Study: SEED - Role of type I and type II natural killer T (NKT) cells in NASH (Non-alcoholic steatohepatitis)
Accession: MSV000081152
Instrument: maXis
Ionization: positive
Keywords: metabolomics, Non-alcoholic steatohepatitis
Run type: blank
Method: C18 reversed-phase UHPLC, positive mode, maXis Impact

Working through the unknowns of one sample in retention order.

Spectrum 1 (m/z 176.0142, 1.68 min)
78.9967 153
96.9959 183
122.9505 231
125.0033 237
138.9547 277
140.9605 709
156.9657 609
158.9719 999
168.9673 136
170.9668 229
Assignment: Likely inorganic or metal-containing ion.

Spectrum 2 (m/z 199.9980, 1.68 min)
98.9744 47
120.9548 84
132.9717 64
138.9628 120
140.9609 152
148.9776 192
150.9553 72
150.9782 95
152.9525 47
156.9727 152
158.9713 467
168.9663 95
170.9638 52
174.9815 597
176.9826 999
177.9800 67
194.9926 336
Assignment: Likely inorganic or metal-containing ion.

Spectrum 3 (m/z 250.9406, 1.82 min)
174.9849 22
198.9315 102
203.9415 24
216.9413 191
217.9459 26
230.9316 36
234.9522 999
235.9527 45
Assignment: Likely inorganic or metal-containing ion.
